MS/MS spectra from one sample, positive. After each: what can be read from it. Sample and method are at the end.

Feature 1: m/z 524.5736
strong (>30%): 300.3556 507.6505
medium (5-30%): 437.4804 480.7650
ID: Tentative composition C35H74NO+. Retention 71.7 min.

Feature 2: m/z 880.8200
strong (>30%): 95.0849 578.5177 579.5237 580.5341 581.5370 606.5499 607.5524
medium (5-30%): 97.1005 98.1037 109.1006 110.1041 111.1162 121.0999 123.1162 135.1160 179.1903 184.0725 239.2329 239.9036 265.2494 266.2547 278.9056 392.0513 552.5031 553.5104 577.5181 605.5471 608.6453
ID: Low-mass fragments fit 135.1160 C10H15+, 123.1162 C9H15+, 121.0999 C9H13+, 111.1162 C8H15+, 109.1006 C8H13+, 97.1005 C7H13+, 95.0849 C7H11+. Retention 71.7 min.

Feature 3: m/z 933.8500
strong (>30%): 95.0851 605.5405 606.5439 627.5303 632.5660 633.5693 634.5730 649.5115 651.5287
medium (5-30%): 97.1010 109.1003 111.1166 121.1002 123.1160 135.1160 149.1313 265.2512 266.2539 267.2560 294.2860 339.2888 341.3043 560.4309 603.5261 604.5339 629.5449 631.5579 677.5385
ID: Low-mass fragments fit 149.1313 C11H17+, 135.1160 C10H15+, 123.1160 C9H15+, 121.1002 C9H13+, 111.1166 C8H15+, 109.1003 C8H13+, 97.1010 C7H13+, 95.0851 C7H11+. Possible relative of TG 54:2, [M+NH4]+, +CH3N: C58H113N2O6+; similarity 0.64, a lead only. Retention 71.7 min.

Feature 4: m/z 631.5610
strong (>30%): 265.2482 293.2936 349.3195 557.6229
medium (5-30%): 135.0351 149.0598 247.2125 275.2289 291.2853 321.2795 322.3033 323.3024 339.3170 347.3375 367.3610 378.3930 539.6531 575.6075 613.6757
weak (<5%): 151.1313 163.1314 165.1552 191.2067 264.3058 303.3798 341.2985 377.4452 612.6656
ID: The ion is C41H75O4+. This scan alone may not settle the call. Retention 71.7 min.

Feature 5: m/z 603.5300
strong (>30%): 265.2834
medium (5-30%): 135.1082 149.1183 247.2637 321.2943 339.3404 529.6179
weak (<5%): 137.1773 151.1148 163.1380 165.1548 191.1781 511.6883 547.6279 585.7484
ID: The ion is C39H71O4+. This scan alone may not settle the call. Some main peaks are unassigned, so the spectrum may be mixed. Retention 71.8 min.

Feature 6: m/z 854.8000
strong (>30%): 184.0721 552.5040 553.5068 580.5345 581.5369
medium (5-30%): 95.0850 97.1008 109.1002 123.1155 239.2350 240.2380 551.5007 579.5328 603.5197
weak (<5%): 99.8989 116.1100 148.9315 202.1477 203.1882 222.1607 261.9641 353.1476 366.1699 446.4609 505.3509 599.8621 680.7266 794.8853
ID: Low-mass fragments fit 123.1155 C9H15+, 109.1002 C8H13+, 97.1008 C7H13+, 95.0850 C7H11+. Retention 71.8 min.

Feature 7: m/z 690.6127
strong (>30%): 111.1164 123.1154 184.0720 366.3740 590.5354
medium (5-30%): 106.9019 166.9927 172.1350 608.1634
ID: Low-mass fragments fit 123.1154 C9H15+, 111.1164 C8H15+. Retention 71.9 min.

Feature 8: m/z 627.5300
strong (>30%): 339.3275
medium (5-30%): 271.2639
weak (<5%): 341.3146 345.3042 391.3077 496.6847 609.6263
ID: The ion is C41H71O4+. This scan alone may not settle the call. Retention 72.0 min.

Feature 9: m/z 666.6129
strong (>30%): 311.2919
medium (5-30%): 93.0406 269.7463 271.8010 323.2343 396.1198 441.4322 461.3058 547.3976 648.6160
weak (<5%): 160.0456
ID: Likely the lipid CE 18:2 (C45H76O2, [M+NH4]+). This scan alone may not settle the call. Retention 72.1 min.
Peak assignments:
  311.2919 = C20H39O2+
  323.2343 = C23H31O+

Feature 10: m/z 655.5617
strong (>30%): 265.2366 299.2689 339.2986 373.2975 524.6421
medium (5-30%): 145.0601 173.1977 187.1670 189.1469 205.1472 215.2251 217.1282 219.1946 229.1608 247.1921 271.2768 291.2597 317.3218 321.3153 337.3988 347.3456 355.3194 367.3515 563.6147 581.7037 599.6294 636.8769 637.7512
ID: Tentative composition C43H75O4+. This scan alone may not settle the call. Some main peaks are unassigned, so the spectrum may be mixed. Retention 72.3 min.

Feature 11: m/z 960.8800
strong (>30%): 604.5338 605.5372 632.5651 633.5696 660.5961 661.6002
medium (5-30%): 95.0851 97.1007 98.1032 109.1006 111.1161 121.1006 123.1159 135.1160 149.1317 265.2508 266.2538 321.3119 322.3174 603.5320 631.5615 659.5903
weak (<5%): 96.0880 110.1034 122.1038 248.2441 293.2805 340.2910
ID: Tentative composition C61H116NO6+. The selected precursor is its M+2 isotope peak. Retention 72.3 min.

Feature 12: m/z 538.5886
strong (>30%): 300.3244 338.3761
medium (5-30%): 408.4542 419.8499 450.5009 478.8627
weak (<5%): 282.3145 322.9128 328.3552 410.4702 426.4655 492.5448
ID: Ion C36H76NO+, likely [M+H]+ of C36H75NO; structure open. Likely class: Organonitrogen compounds. Retention 72.4 min.
Peak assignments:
  300.3244 = C19H42NO+
  338.3761 = C23H48N+
  408.4542 = C28H58N+ (C8H18O lost)
  450.5009 = C31H64N+ (C5H12O lost)

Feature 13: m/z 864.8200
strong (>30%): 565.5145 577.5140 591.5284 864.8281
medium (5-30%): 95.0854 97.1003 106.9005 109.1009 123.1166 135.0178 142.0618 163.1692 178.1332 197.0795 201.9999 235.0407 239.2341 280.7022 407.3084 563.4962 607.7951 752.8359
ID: Low-mass fragments fit 123.1166 C9H15+, 109.1009 C8H13+, 97.1003 C7H13+, 95.0854 C7H11+. Retention 72.4 min.

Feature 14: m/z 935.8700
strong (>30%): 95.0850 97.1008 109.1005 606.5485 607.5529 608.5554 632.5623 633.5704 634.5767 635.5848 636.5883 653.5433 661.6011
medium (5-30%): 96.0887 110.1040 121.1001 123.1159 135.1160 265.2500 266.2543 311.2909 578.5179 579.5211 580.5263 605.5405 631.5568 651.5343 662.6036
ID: Low-mass fragments fit 135.1160 C10H15+, 123.1159 C9H15+, 121.1001 C9H13+, 109.1005 C8H13+, 97.1008 C7H13+, 95.0850 C7H11+. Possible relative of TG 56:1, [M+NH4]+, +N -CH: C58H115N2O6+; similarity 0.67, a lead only. Retention 72.4 min.

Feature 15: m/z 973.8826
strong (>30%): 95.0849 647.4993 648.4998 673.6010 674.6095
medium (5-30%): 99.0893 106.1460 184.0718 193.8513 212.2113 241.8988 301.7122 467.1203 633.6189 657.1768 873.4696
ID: Tentative composition C61H117N2O6+. Another ion of the same compound would help confirm this. Retention 72.4 min.

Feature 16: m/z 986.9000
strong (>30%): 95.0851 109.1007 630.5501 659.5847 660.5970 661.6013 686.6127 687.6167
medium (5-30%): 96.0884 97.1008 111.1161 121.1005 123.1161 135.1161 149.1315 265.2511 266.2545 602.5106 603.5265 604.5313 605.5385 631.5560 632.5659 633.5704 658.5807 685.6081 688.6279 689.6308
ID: Tentative composition C63H118NO6+. The selected precursor is its M+2 isotope peak. Retention 72.4 min.

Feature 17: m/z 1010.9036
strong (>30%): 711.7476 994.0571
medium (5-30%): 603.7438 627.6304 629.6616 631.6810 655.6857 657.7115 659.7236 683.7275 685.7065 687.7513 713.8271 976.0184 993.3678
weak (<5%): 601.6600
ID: Tentative composition C65H120NO6+. Some main peaks are unassigned, so the spectrum may be mixed. Retention 72.5 min.

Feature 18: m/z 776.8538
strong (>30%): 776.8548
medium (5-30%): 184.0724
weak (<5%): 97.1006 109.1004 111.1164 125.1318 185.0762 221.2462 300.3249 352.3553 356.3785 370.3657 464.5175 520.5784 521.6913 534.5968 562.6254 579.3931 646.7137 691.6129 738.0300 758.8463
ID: Neutral losses: H2O to 758.8463. Low-mass fragments fit 125.1318 C9H17+, 111.1164 C8H15+, 97.1006 C7H13+. Retention 72.5 min.

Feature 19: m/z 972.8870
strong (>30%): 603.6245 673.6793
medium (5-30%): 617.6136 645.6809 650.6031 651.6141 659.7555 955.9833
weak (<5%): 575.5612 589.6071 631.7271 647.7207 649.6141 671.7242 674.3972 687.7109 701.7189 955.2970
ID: Tentative composition C62H118NO6+. Retention 72.6 min.
Peak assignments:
  650.6031 = C41H80NO4+
  673.6793 = C46H89O2+

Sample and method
Organism or sample type: Homo sapiens
Mass spectrometer: LTQ Orbitrap Velos
Study design: Lipidomics of primary human airway epithelial cells infected with recombinant icMERS-CoV or mock-treated, sampled over a 0 to 48 h time course. The design compares infected with time-matched mock cells to define the host lipid response.
Sample metadata: time: 48 h; material: primary human airway epithelial cells; extract: MPLEx chloroform/methanol, lipid phase; treatment: icMERS-CoV infection; method: lipidomics, positive mode, LC-MS/MS, LTQ Orbitrap Velos
Dataset: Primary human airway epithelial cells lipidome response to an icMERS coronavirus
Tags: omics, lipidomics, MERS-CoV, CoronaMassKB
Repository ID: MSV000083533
